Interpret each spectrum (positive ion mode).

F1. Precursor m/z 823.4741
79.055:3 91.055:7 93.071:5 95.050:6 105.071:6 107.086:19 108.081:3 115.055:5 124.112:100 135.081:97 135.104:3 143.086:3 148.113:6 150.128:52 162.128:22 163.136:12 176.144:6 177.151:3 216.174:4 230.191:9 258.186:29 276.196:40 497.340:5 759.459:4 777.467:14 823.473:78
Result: Fragments with one fitting formula: 162.128 C11H16N+, 150.128 C10H16N+, 148.113 C10H14N+, 135.081 C9H11O+, 124.112 C8H14N+, 107.086 C8H11+, 105.071 C8H9+, 95.050 C6H7O+, 91.055 C7H7+. No formula scored well. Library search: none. tR 520 s.

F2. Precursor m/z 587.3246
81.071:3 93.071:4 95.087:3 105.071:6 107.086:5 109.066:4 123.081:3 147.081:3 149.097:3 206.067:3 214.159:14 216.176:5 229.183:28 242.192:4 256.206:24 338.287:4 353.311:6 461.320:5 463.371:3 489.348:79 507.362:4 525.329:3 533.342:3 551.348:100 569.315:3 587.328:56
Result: Neutral losses: HCl to 551.348, H3PO4 to 489.348. No formula scored well. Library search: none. tR 519 s.

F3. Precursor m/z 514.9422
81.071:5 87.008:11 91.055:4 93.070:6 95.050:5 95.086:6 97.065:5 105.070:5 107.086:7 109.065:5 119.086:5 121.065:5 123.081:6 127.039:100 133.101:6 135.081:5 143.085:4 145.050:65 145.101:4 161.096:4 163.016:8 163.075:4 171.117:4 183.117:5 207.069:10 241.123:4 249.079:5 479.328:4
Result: Fragments with one fitting formula: 145.050 C6H9O4+, 127.039 C6H7O3+, 123.081 C8H11O+, 121.065 C8H9O+, 109.065 C7H9O+, 107.086 C8H11+, 95.086 C7H11+, 93.070 C7H9+, 87.008 C3H3O3+. No formula scored well. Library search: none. tR 509 s.

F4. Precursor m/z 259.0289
105.071:9[C8H9+] 117.070:8[C9H9+] 119.026:21[C5H8ClO+] 119.086:14[C9H11+] 123.081:20[C8H11O+] 131.086:7[C10H11+] 133.101:7 143.086:8[C11H11+] 145.101:11 149.059:8[C9H9O2+] 157.101:14[C12H13+] 159.117:9 161.060:43[C10H9O2+] 161.097:7[C11H13O+] 171.117:14 175.112:9 185.133:8 187.075:18 189.091:16[C12H13O2+] 196.028:10[C10H9ClO2+•] 199.112:15 213.127:12 217.086:8 217.122:9 223.132:8 241.122:16 241.159:10 259.029:100[C12H13Cl2O2+ (precursor)]
Result: Tentative composition C12H13Cl2O2+. tR 516 s.
Ranked candidates for C12H12Cl2O2 [M+H]+: 2,3,5,6-tetramethylbenzene-1,4-dicarbonyl chloride, Cc1c(C)c(C(=O)Cl)c(C)c(C)c1C(=O)Cl (0.15) | 2,4,5,6-tetramethylbenzene-1,3-dicarbonyl chloride, Cc1c(C)c(C(=O)Cl)c(C)c(C(=O)Cl)c1C (0.08) | 3,4,5,6-tetramethylbenzene-1,2-dicarbonyl chloride, Cc1c(C)c(C)c(C(=O)Cl)c(C(=O)Cl)c1C (0.07) | none of these (0.70)

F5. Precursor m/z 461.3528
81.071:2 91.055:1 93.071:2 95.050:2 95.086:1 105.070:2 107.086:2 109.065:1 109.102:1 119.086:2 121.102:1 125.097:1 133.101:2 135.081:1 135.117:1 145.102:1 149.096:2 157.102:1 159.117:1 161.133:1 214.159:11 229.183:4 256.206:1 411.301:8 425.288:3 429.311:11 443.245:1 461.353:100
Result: Fragments with one fitting formula: 161.133 C12H17+, 159.117 C12H15+, 157.102 C12H13+, 135.117 C10H15+, 135.081 C9H11O+, 125.097 C8H13O+, 121.102 C9H13+, 119.086 C9H11+, 109.102 C8H13+, 109.065 C7H9O+, 107.086 C8H11+, 105.070 C8H9+, 95.086 C7H11+, 95.050 C6H7O+, 93.071 C7H9+, 91.055 C7H7+, 81.071 C6H9+. No formula scored well. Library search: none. tR 534 s.

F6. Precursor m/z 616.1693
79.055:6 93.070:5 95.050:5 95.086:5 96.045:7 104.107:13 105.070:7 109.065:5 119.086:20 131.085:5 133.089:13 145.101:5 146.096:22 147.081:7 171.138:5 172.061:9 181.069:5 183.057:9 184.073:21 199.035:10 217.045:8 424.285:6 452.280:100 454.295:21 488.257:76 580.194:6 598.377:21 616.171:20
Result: Fragments with one fitting formula: 172.061 C7H10NO4+, 146.096 C10H12N+, 131.085 C10H11+, 119.086 C9H11+, 109.065 C7H9O+, 105.070 C8H9+, 104.107 C5H14NO+, 96.045 C5H6NO+, 95.086 C7H11+, 95.050 C6H7O+, 93.070 C7H9+, 79.055 C6H7+. No formula scored well. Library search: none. tR 499 s.

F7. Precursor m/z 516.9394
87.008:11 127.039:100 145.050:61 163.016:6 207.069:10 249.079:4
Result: Fragments with one fitting formula: 145.050 C6H9O4+, 127.039 C6H7O3+, 87.008 C3H3O3+. No formula scored well. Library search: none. tR 508 s.

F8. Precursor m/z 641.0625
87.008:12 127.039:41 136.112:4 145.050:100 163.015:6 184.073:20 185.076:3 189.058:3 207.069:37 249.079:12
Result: Fragments with one fitting formula: 145.050 C6H9O4+, 127.039 C6H7O3+, 87.008 C3H3O3+. No formula scored well. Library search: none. tR 522 s.

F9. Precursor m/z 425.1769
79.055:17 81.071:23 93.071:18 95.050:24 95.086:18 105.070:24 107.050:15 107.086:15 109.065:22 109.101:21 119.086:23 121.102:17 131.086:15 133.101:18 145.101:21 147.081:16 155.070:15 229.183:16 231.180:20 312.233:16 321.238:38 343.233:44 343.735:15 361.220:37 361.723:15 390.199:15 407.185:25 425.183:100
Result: Fragments with one fitting formula: 155.070 C8H11O3+, 131.086 C10H11+, 121.102 C9H13+, 119.086 C9H11+, 109.101 C8H13+, 109.065 C7H9O+, 107.086 C8H11+, 107.050 C7H7O+, 105.070 C8H9+, 95.086 C7H11+, 95.050 C6H7O+, 93.071 C7H9+, 81.071 C6H9+. No formula scored well. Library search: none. tR 514 s.

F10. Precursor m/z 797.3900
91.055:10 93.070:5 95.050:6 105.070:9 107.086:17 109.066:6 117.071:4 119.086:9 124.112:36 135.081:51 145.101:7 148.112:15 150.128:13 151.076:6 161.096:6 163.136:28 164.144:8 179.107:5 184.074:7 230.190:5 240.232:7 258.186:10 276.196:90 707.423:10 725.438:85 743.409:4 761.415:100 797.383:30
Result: Neutral losses: HCl to 761.415. Fragments with one fitting formula: 164.144 C11H18N+, 150.128 C10H16N+, 135.081 C9H11O+, 124.112 C8H14N+, 119.086 C9H11+, 107.086 C8H11+, 105.070 C8H9+, 95.050 C6H7O+, 93.070 C7H9+, 91.055 C7H7+. No formula scored well. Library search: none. tR 515 s.

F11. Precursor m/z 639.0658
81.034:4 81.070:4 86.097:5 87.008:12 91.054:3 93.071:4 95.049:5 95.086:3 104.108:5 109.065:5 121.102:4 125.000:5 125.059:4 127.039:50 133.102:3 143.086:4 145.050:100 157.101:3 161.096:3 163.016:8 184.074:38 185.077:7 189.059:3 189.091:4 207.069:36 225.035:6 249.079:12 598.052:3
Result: Fragments with one fitting formula: 145.050 C6H9O4+, 127.039 C6H7O3+, 87.008 C3H3O3+, 86.097 C5H12N+. No formula scored well. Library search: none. tR 522 s.

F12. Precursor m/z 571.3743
79.055:3 81.071:4 93.070:6[C7H9+] 95.050:4 95.086:6[C7H11+] 105.070:5[C8H9+] 107.086:7[C8H11+] 109.102:4 111.081:3 119.086:5[C9H11+] 121.102:4 133.065:3 133.101:5 135.081:5[C9H11O+] 145.101:3 157.101:4 171.117:3 184.074:4 185.132:3 313.228:4 344.259:3 489.346:3 509.374:15[C32H49N2O3+] 527.386:100[C32H51N2O4+] 533.343:3 553.287:3 553.371:17 571.380:20[C33H51N2O6+ (precursor)]
Result: Tentative composition C33H51N2O6+. tR 524 s.

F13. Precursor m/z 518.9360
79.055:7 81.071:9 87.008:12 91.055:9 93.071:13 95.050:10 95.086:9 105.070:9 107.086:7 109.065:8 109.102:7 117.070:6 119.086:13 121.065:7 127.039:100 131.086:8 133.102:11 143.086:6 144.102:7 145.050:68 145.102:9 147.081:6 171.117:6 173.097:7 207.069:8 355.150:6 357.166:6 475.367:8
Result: Fragments with one fitting formula: 171.117 C13H15+, 145.050 C6H9O4+, 144.102 C7H14NO2+, 143.086 C11H11+, 131.086 C10H11+, 127.039 C6H7O3+, 121.065 C8H9O+, 119.086 C9H11+, 117.070 C9H9+, 109.102 C8H13+, 109.065 C7H9O+, 107.086 C8H11+, 105.070 C8H9+, 95.086 C7H11+, 95.050 C6H7O+, 93.071 C7H9+, 91.055 C7H7+, 87.008 C3H3O3+. No formula scored well. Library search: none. tR 509 s.

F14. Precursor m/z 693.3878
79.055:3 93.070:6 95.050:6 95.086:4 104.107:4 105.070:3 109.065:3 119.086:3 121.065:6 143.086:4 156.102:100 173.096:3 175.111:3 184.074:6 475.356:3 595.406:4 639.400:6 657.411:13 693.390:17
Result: Fragments with one fitting formula: 156.102 C8H14NO2+, 121.065 C8H9O+, 95.050 C6H7O+, 93.070 C7H9+. No formula scored well. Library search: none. tR 526 s.

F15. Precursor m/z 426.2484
81.071:17[C6H9+] 91.055:17[C7H7+] 93.070:24[C7H9+] 95.050:16[C6H7O+] 95.086:24[C7H11+] 105.070:19[C8H9+] 107.086:19[C8H11+] 109.065:27[C7H9O+] 109.101:20[C8H13+] 119.086:28[C9H11+] 121.102:16[C9H13+] 131.086:18[C10H11+] 133.102:22 135.081:18[C9H11O+] 145.101:19 159.117:18[C12H15+] 161.096:17[C11H13O+] 163.112:18[C11H15O+] 171.117:15[C13H15+] 181.123:27[C11H17O2+] 327.196:17[C21H27O3+] 343.232:16 355.191:15[C22H27O4+] 362.222:29 373.202:46[C22H29O5+] 391.173:16 391.214:100 409.185:15
Result: Ion C22H36NO7+, likely [M+NH4]+ of C22H32O7; structure open. tR 513 s.

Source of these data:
Source given for the study: environmental samples
MS platform: Q Exactive
Preparation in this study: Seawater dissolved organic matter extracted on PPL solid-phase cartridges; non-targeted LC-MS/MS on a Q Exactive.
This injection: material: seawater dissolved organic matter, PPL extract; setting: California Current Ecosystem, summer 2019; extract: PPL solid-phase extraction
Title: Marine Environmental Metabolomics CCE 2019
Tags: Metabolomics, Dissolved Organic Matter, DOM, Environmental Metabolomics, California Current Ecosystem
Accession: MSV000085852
